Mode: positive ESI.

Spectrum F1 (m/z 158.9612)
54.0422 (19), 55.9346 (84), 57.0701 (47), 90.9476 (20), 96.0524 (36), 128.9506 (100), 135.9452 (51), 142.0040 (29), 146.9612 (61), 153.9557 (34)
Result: Reads as inorganic or metal-containing ion. RT 54 s.

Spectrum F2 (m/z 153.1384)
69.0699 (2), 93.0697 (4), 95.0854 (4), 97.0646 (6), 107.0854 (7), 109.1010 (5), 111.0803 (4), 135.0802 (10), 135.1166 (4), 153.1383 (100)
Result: Ion formula probably C9H17N2+. RT 56 s.

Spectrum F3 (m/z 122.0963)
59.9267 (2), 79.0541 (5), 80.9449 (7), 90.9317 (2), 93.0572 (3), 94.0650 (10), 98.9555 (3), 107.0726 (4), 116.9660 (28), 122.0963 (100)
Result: Ion C8H12N+, likely [M+H]+ of C8H11N; structure open. RT 58 s.

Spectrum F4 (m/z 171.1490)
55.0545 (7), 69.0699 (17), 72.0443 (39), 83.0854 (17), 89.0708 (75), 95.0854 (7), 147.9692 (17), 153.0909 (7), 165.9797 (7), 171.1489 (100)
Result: Tentatively 3-Cyclohexyl-1,1-dimethylurea, CN(C)C(=O)NC1CCCCC1 or a related isomer (C9H18N2O, [M+H]+). RT 58 s.
Chance of each structure for C9H18N2O [M+H]+: 3-Cyclohexyl-1,1-dimethylurea, CN(C)C(=O)NC1CCCCC1: 0.30; not listed: 0.70
Peak formulas, by exact mass: 55.0545: C4H7+; 69.0699: C5H9+; 72.0443: C3H6NO+ (C6H13N lost); 83.0854: C6H11+ (C3H8N2O lost); 89.0708: C3H9N2O+ (C6H10 lost); 95.0854: C7H11+ (C2H8N2O lost); 171.1489: precursor

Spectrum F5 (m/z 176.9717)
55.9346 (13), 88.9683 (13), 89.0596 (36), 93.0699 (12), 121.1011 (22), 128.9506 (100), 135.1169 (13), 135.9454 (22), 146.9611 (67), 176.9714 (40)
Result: Reads as inorganic or metal-containing ion. RT 58 s.

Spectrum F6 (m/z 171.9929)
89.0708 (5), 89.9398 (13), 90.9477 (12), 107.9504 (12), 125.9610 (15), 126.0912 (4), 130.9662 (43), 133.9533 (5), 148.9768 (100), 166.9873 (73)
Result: Reads as inorganic or metal-containing ion. RT 59 s.

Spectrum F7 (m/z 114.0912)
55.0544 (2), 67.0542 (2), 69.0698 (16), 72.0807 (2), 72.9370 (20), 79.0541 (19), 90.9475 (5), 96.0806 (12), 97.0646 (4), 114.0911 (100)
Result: [M+H]+ of C6H11NO; best candidate, uncertain: Caprolactam, OC1=NCCCCC1. RT 64 s.
Chance of each structure: Caprolactam, OC1=NCCCCC1 as [M+H]+: 0.66; Aminocaproic acid, NCCCCCC(=O)O as [M+H-H2O]+: 0.04; not listed: 0.30
Peak formulas, by exact mass: 55.0544: C4H7+ (C2H5NO lost); 67.0542: C5H7+ (CH5NO lost); 69.0698: C5H9+ (CH3NO lost); 72.0807: C4H10N+ (C2H2O lost); 79.0541: C6H7+ (H2O + NH3 lost); 96.0806: C6H10N+ (H2O lost); 97.0646: C6H9O+ (NH3 lost); 114.0911: precursor

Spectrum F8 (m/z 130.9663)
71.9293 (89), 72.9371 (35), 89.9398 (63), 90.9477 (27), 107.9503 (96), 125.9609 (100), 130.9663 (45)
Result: Reads as inorganic or metal-containing ion. RT 64 s.

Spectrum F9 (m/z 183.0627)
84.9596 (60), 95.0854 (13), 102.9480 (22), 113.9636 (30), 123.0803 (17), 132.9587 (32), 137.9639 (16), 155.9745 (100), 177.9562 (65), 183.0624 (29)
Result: The ion is C7H12NaO4+. Another ion of the same compound would help confirm this. Some main peaks are unassigned, so the spectrum may be mixed. RT 69 s.

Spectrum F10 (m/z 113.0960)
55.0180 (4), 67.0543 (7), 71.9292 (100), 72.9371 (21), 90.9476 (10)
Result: Ion C7H13O+, likely [M+H]+ of C7H12O; structure open. Some main peaks are unassigned, so the spectrum may be mixed. RT 71 s.

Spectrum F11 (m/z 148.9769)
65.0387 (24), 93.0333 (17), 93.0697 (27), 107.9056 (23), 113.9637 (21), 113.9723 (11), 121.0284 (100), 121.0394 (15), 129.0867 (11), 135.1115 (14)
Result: Not annotated. RT 75 s.

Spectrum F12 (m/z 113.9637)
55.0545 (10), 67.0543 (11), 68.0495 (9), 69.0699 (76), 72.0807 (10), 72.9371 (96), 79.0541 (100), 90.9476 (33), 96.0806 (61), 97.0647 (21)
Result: Reads as iron adduct ion (FeC2H4NO+). RT 85 s.

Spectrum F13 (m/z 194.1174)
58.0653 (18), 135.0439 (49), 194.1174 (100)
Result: Tentatively (4-carboxyphenyl)methyl-trimethylazanium, C[N+](C)(C)Cc1ccc(C(=O)O)cc1 or a related isomer (C11H16NO2, [M]+). RT 85 s.
Chance of each structure for C11H16NO2 [M]+: (4-carboxyphenyl)methyl-trimethylazanium, C[N+](C)(C)Cc1ccc(C(=O)O)cc1: 0.35; (3-carboxyphenyl)methyl-trimethylazanium, C[N+](C)(C)Cc1cccc(C(=O)O)c1: 0.06; not listed: 0.59
Peak formulas, by exact mass: 58.0653: C3H8N+; 135.0439: C8H7O2+ (C3H9N lost); 194.1174: precursor

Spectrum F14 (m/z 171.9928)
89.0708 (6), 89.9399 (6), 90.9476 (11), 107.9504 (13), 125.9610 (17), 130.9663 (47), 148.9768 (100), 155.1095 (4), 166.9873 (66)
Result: Reads as inorganic or metal-containing ion. RT 90 s.

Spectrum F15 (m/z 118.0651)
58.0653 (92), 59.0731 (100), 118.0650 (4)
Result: The ion is C8H8N+. RT 90 s.

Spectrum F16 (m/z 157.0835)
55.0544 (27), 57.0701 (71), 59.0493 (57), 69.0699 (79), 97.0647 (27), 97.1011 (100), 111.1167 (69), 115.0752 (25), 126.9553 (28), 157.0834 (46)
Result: Ion formula probably C6H14NaO3+. The call may need more than this one scan. RT 92 s.
Peak formulas, by exact mass: 55.0544: C4H7+; 57.0701: C4H9+; 59.0493: C3H7O+ (C3H7NaO2 lost); 69.0699: C5H9+ (CH5NaO3 lost); 97.0647: C6H9O+ (H5NaO2 lost); 115.0752: C6H11O2+ (H3NaO lost); 157.0834: precursor

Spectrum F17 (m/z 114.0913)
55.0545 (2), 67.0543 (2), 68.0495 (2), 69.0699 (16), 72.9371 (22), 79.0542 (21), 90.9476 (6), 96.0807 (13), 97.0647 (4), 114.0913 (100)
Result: [M+H]+ of C6H11NO; best candidate, uncertain: Caprolactam, OC1=NCCCCC1. RT 94 s.
Chance of each structure: Caprolactam, OC1=NCCCCC1 as [M+H]+: 0.66; Aminocaproic acid, NCCCCCC(=O)O as [M+H-H2O]+: 0.04; not listed: 0.30
Peak formulas, by exact mass: 55.0545: C4H7+ (C2H5NO lost); 67.0543: C5H7+ (CH5NO lost); 68.0495: C4H6N+ (C2H6O lost); 69.0699: C5H9+ (CH3NO lost); 79.0542: C6H7+ (H2O + NH3 lost); 96.0807: C6H10N+ (H2O lost); 97.0647: C6H9O+ (NH3 lost); 114.0913: precursor

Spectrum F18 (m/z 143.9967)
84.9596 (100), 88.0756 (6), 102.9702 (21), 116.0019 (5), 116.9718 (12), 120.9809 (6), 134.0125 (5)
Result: Reads as inorganic or metal-containing ion. RT 97 s.

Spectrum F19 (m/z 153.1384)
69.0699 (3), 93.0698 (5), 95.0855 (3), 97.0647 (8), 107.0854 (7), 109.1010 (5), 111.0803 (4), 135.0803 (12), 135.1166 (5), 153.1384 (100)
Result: Ion formula probably C9H17N2+. RT 98 s.

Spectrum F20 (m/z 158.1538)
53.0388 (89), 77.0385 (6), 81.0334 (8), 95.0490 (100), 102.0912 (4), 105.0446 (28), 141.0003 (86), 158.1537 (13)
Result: Ion formula probably C9H20NO+. Some main peaks are unassigned, so the spectrum may be mixed. RT 102 s.

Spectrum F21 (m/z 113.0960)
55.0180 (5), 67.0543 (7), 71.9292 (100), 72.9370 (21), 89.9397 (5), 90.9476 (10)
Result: Ion C7H13O+, likely [M+H]+ of C7H12O; structure open. Some main peaks are unassigned, so the spectrum may be mixed. RT 102 s.

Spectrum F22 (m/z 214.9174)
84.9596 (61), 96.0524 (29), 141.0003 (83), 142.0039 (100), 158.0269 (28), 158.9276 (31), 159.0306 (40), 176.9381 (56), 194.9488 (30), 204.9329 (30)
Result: Unknown. RT 103 s.

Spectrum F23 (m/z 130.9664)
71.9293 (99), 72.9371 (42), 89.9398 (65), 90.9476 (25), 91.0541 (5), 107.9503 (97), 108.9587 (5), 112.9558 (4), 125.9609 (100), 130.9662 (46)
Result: Reads as inorganic or metal-containing ion. RT 106 s.

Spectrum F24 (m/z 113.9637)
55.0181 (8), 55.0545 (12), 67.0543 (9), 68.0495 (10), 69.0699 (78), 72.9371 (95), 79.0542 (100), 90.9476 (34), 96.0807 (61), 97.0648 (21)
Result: Reads as iron adduct ion (FeC2H4NO+). RT 106 s.

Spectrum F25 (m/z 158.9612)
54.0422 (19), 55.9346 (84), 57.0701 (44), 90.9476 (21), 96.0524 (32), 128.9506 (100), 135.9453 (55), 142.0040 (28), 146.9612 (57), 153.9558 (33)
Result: Reads as inorganic or metal-containing ion. RT 106 s.

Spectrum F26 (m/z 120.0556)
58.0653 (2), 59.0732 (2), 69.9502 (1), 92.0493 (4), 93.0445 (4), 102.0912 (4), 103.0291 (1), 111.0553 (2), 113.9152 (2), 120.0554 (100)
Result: Ion C6H6N3+, likely [M+H]+ of C6H5N3; structure open. RT 110 s.

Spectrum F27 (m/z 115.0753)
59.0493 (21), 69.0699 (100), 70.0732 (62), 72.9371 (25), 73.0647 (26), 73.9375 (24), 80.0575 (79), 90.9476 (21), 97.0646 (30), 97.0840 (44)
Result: Ion C6H11O2+, likely [M+H]+ of C6H10O2; structure open. RT 110 s.

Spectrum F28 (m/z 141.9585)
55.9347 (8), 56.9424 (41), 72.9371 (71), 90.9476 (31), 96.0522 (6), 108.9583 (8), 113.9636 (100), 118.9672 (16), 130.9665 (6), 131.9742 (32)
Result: Reads as inorganic or metal-containing ion. RT 117 s.

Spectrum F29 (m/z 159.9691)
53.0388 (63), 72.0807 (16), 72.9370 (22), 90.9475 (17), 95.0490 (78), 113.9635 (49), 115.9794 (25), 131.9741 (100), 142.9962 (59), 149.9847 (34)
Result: Precursor loses CO to 131.9741, CO2 to 115.9794, CH2O2 to 113.9635. RT 118 s.

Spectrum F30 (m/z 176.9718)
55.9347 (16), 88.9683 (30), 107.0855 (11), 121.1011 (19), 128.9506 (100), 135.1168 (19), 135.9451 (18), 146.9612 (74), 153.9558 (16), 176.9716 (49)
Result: Reads as inorganic or metal-containing ion. RT 120 s.

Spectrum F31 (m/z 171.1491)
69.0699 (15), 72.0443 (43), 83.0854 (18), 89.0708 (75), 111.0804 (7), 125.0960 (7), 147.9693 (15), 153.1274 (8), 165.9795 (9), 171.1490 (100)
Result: Tentatively 3-Cyclohexyl-1,1-dimethylurea, CN(C)C(=O)NC1CCCCC1 or a related isomer (C9H18N2O, [M+H]+). RT 121 s.
Chance of each structure for C9H18N2O [M+H]+: 3-Cyclohexyl-1,1-dimethylurea, CN(C)C(=O)NC1CCCCC1: 0.30; not listed: 0.70
Peak formulas, by exact mass: 69.0699: C5H9+; 72.0443: C3H6NO+ (C6H13N lost); 83.0854: C6H11+ (C3H8N2O lost); 89.0708: C3H9N2O+ (C6H10 lost); 111.0804: C7H11O+ (C2H8N2 lost); 125.0960: C8H13O+ (CH6N2 lost); 171.1490: precursor

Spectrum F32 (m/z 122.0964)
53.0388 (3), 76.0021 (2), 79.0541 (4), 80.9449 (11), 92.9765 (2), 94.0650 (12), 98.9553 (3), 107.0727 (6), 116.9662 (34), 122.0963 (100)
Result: Ion C8H12N+, likely [M+H]+ of C8H11N; structure open. RT 124 s.

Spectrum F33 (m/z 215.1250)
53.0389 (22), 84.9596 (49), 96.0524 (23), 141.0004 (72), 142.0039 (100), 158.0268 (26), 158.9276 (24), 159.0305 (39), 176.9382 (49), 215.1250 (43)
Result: Unassigned. RT 125 s.

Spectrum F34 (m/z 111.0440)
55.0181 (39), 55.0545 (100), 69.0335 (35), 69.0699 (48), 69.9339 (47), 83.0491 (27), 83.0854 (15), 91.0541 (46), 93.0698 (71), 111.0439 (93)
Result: Ion C6H7O2+, likely [M+H]+ of C6H6O2; structure open. RT 128 s.

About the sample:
Organism: Bacteroides thetaiotaomicron
Run details: method: positive mode, data-dependent MS2; treatment: alkyne palmitic acid; strain: VPI-5482; genotype: wild type
Project: Labeled B. thetaiotaomicron sphingolipids and host systems
Accession: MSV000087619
